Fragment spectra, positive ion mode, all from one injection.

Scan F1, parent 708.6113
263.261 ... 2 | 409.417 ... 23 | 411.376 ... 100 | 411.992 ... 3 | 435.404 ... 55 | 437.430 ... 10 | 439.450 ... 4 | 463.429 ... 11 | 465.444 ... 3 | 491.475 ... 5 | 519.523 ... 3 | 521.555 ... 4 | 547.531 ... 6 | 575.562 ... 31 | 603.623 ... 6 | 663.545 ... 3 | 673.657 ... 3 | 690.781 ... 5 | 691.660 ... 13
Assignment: Composition C43H82NO6+; not identified further. A better scan would help confirm this. Some main peaks are unassigned, so the spectrum may be mixed. Eluted at 24.8 min.

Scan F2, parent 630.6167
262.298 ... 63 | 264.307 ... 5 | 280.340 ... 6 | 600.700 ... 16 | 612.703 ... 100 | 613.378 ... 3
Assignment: Composition C42H80NO2+; not identified further. A better scan would help confirm this. Some main peaks are unassigned, so the spectrum may be mixed. Eluted at 24.6 min.

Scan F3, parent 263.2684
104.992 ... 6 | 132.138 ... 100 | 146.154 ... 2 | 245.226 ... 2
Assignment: Best ion formula, uncertain: C14H35N2O2+. Eluted at 24.7 min.
Peaks: m/z 132.138 C7H18NO+

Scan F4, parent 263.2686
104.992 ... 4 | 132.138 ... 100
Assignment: Best ion formula, uncertain: C14H35N2O2+. Eluted at 24.9 min.
Peaks: m/z 132.138 C7H18NO+

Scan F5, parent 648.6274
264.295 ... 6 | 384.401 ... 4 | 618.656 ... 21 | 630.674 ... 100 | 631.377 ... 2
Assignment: Composition C42H82NO3+; not identified further. A better scan would help confirm this. Some main peaks are unassigned, so the spectrum may be mixed. Eluted at 25.0 min.

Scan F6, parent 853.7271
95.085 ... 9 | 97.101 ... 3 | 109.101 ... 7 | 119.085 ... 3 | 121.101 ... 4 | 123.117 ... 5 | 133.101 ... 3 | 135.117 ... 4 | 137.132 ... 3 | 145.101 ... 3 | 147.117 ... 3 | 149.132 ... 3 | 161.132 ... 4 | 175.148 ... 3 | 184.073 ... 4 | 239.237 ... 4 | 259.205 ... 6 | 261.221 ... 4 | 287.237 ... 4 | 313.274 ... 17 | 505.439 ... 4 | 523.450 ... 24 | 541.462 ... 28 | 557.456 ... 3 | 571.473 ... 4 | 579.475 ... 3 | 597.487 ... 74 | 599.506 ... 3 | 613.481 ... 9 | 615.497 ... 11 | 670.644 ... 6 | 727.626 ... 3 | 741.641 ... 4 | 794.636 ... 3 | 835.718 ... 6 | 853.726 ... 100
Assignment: Best ion formula, uncertain: C55H97O6+. Eluted at 25.0 min.
Peaks: m/z 853.726 precursor; m/z 835.718 C55H95O5+ (H2O lost); m/z 741.641 C48H85O5+; m/z 615.497 C39H67O5+; m/z 613.481 C39H65O5+; m/z 597.487 C39H65O4+; m/z 571.473 C37H63O4+; m/z 541.462 C36H61O3+; m/z 523.450 C36H59O2+; m/z 505.439 C36H57O+; m/z 313.274 C19H37O3+; m/z 287.237 C20H31O+; m/z 261.221 C18H29O+; m/z 259.205 C18H27O+; m/z 239.237 C16H31O+; m/z 175.148 C13H19+; m/z 161.132 C12H17+; m/z 147.117 C11H15+; m/z 145.101 C11H13+; m/z 137.132 C10H17+; m/z 135.117 C10H15+; m/z 123.117 C9H15+; m/z 121.101 C9H13+; m/z 109.101 C8H13+; m/z 97.101 C7H13+; m/z 95.085 C7H11+

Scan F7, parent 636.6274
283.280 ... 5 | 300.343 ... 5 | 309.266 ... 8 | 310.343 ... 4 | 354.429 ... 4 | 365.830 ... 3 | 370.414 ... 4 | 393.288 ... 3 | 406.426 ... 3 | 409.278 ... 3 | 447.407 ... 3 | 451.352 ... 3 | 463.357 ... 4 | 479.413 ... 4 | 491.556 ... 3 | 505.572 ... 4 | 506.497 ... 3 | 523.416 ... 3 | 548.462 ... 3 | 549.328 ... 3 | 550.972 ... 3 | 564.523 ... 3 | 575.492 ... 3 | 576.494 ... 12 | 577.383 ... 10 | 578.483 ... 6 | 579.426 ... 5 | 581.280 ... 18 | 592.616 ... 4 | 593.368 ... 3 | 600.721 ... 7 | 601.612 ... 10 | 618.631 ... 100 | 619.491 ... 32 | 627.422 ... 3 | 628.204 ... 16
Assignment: Composition C41H82NO3+; not identified further. A better scan would help confirm this. Eluted at 25.1 min.

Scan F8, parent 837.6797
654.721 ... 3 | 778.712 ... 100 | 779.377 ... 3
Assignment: Composition C47H95N2NaO6P+; not identified further. A better scan would help confirm this. Eluted at 24.4 min.

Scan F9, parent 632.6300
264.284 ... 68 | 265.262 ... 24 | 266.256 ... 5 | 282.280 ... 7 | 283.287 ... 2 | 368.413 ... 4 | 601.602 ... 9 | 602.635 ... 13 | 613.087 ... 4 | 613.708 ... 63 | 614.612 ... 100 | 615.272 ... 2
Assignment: Composition C42H82NO2+; not identified further. A better scan would help confirm this. Some main peaks are unassigned, so the spectrum may be mixed. Eluted at 24.5 min.

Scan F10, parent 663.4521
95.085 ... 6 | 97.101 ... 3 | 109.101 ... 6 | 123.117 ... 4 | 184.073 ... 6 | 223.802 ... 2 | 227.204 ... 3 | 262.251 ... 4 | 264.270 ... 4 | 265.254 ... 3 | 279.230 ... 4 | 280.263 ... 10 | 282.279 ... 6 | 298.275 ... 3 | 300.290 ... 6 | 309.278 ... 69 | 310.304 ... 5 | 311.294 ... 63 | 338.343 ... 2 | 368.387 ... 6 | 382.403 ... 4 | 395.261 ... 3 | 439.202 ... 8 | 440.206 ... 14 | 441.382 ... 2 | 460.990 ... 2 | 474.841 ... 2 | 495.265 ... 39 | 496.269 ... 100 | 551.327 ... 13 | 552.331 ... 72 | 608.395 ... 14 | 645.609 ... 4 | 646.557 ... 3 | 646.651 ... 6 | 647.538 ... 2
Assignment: Best ion formula, uncertain: C42H64O4P+. Eluted at 24.4 min.

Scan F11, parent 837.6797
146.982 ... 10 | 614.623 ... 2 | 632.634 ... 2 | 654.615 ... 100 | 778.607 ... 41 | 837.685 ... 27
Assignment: Likely the lipid SM 42:1;O2 (C47H95N2O6P, [M+Na]+). Eluted at 24.4 min.
Peaks: m/z 837.685 precursor; m/z 778.607 C44H86NNaO6P+ (C3H9N lost); m/z 146.982 C2H5NaO4P+

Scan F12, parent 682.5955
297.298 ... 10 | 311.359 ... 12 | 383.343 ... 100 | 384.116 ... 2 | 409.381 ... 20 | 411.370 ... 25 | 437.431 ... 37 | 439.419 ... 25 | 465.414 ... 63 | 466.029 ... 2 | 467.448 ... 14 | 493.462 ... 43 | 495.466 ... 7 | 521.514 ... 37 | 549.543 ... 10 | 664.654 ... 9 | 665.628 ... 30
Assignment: Best ion formula, uncertain: C41H80NO6+. A better scan would help confirm this. Eluted at 24.6 min.

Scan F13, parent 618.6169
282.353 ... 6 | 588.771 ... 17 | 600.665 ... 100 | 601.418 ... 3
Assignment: Reads as inorganic or metal-containing ion. A better scan would help confirm this. Eluted at 24.9 min.

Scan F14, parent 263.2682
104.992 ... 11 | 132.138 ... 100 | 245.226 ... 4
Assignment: Best ion formula, uncertain: C14H35N2O2+. Eluted at 24.6 min.
Peaks: m/z 132.138 C7H18NO+

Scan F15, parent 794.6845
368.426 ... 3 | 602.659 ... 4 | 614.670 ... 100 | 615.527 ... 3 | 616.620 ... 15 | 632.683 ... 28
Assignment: Ion C48H92NO7+, likely [M+H-H2O]+ of C48H93NO8; structure open. Likely class: Sphingolipids. A better scan would help confirm this. Eluted at 24.4 min.
Peaks: m/z 602.659 C42H84N+

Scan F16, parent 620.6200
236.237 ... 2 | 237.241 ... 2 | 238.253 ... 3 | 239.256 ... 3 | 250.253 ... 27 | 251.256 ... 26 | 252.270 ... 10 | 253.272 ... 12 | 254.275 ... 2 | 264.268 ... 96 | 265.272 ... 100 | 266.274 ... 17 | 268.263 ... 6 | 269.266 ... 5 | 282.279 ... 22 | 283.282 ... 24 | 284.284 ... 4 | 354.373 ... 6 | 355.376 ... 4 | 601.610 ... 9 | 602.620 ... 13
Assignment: Best ion formula, uncertain: C41H80NO2+. What was isolated is the M+2 isotope of that ion. Eluted at 25.0 min.

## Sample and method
Species: Homo sapiens
Instrument: LTQ Velos ETD
Study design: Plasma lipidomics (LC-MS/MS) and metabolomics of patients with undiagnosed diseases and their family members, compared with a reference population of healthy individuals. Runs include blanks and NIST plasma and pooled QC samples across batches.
Method: LC-MS/MS lipidomics, positive mode
Material: blood plasma
Title: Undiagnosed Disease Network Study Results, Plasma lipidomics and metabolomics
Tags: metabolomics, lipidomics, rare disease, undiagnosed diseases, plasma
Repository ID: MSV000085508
